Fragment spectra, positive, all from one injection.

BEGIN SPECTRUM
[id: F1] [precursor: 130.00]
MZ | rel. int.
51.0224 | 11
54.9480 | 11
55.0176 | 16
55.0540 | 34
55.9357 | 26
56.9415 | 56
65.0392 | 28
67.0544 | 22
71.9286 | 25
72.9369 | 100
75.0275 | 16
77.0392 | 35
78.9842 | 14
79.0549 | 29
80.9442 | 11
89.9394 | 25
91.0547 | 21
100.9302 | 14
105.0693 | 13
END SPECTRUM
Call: Reads as inorganic or metal-containing ion. This scan alone may not settle the call. Confidence 0.78. Retention 2.2 min.

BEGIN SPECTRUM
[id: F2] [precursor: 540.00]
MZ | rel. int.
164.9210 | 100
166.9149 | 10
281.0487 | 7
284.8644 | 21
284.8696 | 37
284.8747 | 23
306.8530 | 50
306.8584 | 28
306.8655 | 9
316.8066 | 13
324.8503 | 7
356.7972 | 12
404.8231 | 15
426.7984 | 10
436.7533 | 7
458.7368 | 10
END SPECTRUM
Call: Reads as inorganic or metal-containing ion. This scan alone may not settle the call. Confidence 0.78. Retention 0.4 min.

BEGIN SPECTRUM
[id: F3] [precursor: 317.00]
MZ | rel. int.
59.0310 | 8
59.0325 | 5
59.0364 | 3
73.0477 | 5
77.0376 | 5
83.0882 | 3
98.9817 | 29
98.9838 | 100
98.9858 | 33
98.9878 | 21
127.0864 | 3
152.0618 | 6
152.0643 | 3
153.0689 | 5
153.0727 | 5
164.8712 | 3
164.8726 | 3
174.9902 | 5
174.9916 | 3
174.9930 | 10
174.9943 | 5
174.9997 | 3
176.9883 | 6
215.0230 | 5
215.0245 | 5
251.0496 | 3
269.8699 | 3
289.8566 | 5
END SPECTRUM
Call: Reads as inorganic or metal-containing ion. This scan alone may not settle the call. Confidence 0.78. Retention 0.2 min.

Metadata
Organism listed for the study: Water
Sample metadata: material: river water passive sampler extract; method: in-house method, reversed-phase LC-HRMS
Keywords: Network
